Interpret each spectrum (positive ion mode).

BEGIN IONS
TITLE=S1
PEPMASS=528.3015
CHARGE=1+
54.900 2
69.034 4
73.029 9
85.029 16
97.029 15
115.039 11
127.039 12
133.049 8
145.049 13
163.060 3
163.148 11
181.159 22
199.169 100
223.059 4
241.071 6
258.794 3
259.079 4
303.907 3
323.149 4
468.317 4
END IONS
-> Fragment formulas: 199.169 C12H23O2+, 181.159 C12H21O+, 97.029 C5H5O2+, 85.029 C4H5O2+. C23H46NO12+; most likely C23H42O12 as [M+NH4]+. No structure assigned. Estimated probability 0.72. Elutes at 308 s.

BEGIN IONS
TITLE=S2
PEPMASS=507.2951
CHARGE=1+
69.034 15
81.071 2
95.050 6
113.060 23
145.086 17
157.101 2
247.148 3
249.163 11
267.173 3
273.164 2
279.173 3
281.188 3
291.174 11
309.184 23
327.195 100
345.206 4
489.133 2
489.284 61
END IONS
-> Precursor loses H2O to 489.284. Peaks explained: 489.284 C28H41O7+, 327.195 C21H27O3+. C28H43O8+; most likely C28H42O8 as [M+H]+. No structure assigned. Class: Steroids and steroid derivatives. Estimated probability 0.86. Elutes at 305 s.
Structure candidates for C28H42O8 [M+H]+, most likely first: COC1CC(OC2CCC3(C)C(=CCC4C3C(=O)C3(O)OC(C)C5CCC4(O)C53C)C2)OC(C)C1O, p=7%; COC1CC(OC2CCC3(C)C(=CCC4(O)C3C(=O)C3OC(C)C5CCC4(O)C35C)C2)OC(C)C1O, p=6%; something else, p=87%

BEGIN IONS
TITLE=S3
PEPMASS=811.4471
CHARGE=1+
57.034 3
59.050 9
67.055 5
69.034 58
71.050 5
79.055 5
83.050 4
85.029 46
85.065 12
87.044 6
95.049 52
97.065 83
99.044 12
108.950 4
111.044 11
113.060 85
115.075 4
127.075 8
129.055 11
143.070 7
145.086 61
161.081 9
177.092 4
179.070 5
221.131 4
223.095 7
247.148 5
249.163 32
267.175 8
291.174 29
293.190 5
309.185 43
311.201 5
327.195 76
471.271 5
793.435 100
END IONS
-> Precursor loses H2O to 793.435. Main product ions: 793.435 C42H65O14+, 113.060 C6H9O2+, 97.065 C6H9O+. C42H67O15+; most likely C42H66O15 as [M+H]+. No structure assigned. Class: Steroids and steroid derivatives. Estimated probability 0.84. Elutes at 304 s.

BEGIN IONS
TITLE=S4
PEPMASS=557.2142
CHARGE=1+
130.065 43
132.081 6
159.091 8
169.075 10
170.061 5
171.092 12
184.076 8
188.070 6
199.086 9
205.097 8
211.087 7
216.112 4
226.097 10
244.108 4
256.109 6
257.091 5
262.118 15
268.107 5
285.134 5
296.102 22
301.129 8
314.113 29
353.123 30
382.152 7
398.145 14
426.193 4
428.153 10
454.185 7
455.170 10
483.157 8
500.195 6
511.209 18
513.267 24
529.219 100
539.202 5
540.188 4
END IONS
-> Precursor loses CO to 529.219, CH2O2 to 511.209. Fragments with one fitting formula: 171.092 C11H11N2+, 159.091 C10H11N2+, 132.081 C9H10N+, 130.065 C9H8N+. Often a marker: 130.065 (indole methylene); isomers are possible. Formula candidates: C29H29N6O6+, score 0.39. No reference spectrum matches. Elutes at 310 s.

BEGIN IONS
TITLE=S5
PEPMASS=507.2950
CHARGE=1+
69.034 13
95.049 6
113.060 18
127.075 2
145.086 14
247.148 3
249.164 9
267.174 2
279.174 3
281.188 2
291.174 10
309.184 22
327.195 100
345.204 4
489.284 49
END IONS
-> Precursor loses H2O to 489.284. Main product ions: 489.284 C28H41O7+, 327.195 C21H27O3+. C28H43O8+; most likely C28H42O8 as [M+H]+. No structure assigned. Class: Steroids and steroid derivatives. Estimated probability 0.86. Elutes at 304 s.
Structure candidates for C28H42O8 [M+H]+, most likely first: COC1CC(OC2CCC3(C)C(=CCC4C3C(=O)C3(O)OC(C)C5CCC4(O)C53C)C2)OC(C)C1O, p=7%; COC1CC(OC2CCC3(C)C(=CCC4(O)C3C(=O)C3OC(C)C5CCC4(O)C35C)C2)OC(C)C1O, p=6%; something else, p=87%

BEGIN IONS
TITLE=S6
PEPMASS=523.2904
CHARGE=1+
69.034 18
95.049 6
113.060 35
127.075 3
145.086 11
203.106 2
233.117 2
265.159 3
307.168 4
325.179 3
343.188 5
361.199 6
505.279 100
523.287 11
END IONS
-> Precursor loses H2O to 505.279. Fragment formulas: 505.279 C28H41O8+, 113.060 C6H9O2+, 69.034 C4H5O+. C28H43O9+; most likely C28H42O9 as [M+H]+. No structure assigned. Class: Steroids and steroid derivatives. Estimated probability 0.86. Elutes at 299 s.

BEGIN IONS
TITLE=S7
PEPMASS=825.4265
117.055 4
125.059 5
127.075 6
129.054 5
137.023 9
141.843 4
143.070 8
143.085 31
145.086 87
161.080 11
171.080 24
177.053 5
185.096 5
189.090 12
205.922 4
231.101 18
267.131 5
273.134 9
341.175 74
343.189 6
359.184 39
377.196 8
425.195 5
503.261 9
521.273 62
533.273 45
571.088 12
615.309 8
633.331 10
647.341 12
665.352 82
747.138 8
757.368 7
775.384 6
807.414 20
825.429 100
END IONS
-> Fragment formulas: 665.352 C35H53O12+, 145.086 C7H13O3+. Tentative composition C42H65O16+. Estimated probability 0.82. Elutes at 310 s.

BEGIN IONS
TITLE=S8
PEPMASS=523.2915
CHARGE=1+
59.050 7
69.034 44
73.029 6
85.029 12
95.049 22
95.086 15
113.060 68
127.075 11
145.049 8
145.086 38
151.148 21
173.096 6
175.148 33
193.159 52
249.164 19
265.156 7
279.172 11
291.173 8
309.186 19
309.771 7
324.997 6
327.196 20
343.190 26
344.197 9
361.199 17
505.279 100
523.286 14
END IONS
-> Peaks explained: 505.279 C28H41O8+, 193.159 C13H21O+, 113.060 C6H9O2+. C28H43O9+; most likely C28H42O9 as [M+H]+. No structure assigned. Class: Steroids and steroid derivatives. Estimated probability 0.82. Elutes at 309 s.

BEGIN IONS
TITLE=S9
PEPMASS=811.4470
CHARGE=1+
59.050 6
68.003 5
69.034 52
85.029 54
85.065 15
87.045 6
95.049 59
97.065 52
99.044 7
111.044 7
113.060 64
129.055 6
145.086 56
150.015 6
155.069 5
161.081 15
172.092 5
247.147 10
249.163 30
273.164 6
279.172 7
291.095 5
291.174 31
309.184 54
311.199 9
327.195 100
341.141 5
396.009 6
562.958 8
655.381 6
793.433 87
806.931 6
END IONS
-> Main product ions: 327.195 C21H27O3+, 113.060 C6H9O2+, 95.049 C6H7O+. C42H67O15+; most likely C42H66O15 as [M+H]+. No structure assigned. Class: Steroids and steroid derivatives. Estimated probability 0.83. Elutes at 301 s.

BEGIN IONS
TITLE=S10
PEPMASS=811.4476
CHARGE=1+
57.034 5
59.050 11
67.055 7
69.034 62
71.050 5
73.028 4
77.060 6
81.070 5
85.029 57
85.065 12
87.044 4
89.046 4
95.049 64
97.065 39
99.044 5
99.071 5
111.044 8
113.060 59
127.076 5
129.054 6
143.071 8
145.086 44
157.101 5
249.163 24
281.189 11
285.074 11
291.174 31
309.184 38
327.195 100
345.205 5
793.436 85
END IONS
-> Precursor loses H2O to 793.436. Fragment formulas: 793.436 C42H65O14+, 327.195 C21H27O3+. C42H67O15+; most likely C42H66O15 as [M+H]+. No structure assigned. Class: Steroids and steroid derivatives. Estimated probability 0.83. Elutes at 298 s.

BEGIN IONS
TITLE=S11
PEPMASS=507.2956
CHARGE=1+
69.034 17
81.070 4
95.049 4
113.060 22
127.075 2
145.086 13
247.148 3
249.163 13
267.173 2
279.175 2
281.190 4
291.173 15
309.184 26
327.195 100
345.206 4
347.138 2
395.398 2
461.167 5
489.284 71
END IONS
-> Precursor loses H2O to 489.284. Fragments: 489.284 C28H41O7+, 327.195 C21H27O3+, 113.060 C6H9O2+. C28H43O8+; most likely C28H42O8 as [M+H]+. No structure assigned. Class: Steroids and steroid derivatives. Estimated probability 0.86. Elutes at 302 s.
Structure candidates for C28H42O8 [M+H]+, most likely first: COC1CC(OC2CCC3(C)C(=CCC4C3C(=O)C3(O)OC(C)C5CCC4(O)C53C)C2)OC(C)C1O, p=7%; COC1CC(OC2CCC3(C)C(=CCC4(O)C3C(=O)C3OC(C)C5CCC4(O)C35C)C2)OC(C)C1O, p=6%; something else, p=87%

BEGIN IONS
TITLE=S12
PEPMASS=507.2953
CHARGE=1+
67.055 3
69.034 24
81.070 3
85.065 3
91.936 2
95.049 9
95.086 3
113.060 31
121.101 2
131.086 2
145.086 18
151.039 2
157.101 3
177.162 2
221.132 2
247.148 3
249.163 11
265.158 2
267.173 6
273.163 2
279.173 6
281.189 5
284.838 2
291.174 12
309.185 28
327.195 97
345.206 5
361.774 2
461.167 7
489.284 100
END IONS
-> Precursor loses H2O to 489.284. Peaks explained: 489.284 C28H41O7+, 327.195 C21H27O3+, 113.060 C6H9O2+, 69.034 C4H5O+. C28H43O8+; most likely C28H42O8 as [M+H]+. No structure assigned. Class: Steroids and steroid derivatives. Estimated probability 0.86. Elutes at 301 s.
Structure candidates for C28H42O8 [M+H]+, most likely first: COC1CC(OC2CCC3(C)C(=CCC4C3C(=O)C3(O)OC(C)C5CCC4(O)C53C)C2)OC(C)C1O, p=7%; COC1CC(OC2CCC3(C)C(=CCC4(O)C3C(=O)C3OC(C)C5CCC4(O)C35C)C2)OC(C)C1O, p=6%; something else, p=87%

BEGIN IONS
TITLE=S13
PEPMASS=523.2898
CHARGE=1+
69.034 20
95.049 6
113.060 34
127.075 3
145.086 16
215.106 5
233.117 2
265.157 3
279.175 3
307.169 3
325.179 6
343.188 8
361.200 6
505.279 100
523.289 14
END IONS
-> Precursor loses H2O to 505.279. Main product ions: 505.279 C28H41O8+, 361.200 C21H29O5+, 145.086 C7H13O3+, 113.060 C6H9O2+, 95.049 C6H7O+, 69.034 C4H5O+. C28H43O9+; most likely C28H42O9 as [M+H]+. No structure assigned. Class: Steroids and steroid derivatives. Estimated probability 0.86. Elutes at 300 s.

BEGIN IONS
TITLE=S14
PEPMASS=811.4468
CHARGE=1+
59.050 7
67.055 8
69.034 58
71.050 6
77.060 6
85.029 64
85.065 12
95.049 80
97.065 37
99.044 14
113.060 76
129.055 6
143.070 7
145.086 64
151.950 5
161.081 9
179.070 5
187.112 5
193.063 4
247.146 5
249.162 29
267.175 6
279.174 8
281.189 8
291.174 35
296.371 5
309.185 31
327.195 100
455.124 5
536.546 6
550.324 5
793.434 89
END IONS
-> Precursor loses H2O to 793.434. Fragment formulas: 793.434 C42H65O14+, 327.195 C21H27O3+, 95.049 C6H7O+. C42H67O15+; most likely C42H66O15 as [M+H]+. No structure assigned. Class: Steroids and steroid derivatives. Estimated probability 0.82. Elutes at 299 s.

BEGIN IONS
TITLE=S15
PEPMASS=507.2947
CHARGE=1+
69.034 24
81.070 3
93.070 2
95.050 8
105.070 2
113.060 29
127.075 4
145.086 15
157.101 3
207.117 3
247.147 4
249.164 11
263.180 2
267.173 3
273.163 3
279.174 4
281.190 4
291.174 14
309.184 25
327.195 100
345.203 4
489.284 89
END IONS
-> Precursor loses H2O to 489.284. Peaks explained: 489.284 C28H41O7+, 327.195 C21H27O3+, 113.060 C6H9O2+, 69.034 C4H5O+. C28H43O8+; most likely C28H42O8 as [M+H]+. No structure assigned. Class: Steroids and steroid derivatives. Estimated probability 0.86. Elutes at 300 s.
Structure candidates for C28H42O8 [M+H]+, most likely first: COC1CC(OC2CCC3(C)C(=CCC4C3C(=O)C3(O)OC(C)C5CCC4(O)C53C)C2)OC(C)C1O, p=7%; COC1CC(OC2CCC3(C)C(=CCC4(O)C3C(=O)C3OC(C)C5CCC4(O)C35C)C2)OC(C)C1O, p=6%; something else, p=87%

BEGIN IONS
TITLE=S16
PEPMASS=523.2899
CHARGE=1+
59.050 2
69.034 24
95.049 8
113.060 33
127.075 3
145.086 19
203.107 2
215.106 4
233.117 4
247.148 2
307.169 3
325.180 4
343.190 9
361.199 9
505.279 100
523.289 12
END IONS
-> Precursor loses H2O to 505.279. Fragment formulas: 505.279 C28H41O8+, 145.086 C7H13O3+, 113.060 C6H9O2+, 69.034 C4H5O+. C28H43O9+; most likely C28H42O9 as [M+H]+. No structure assigned. Class: Steroids and steroid derivatives. Estimated probability 0.86. Elutes at 304 s.

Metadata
Organism: Stapelia
Instrument: Orbitrap Fusion
Sample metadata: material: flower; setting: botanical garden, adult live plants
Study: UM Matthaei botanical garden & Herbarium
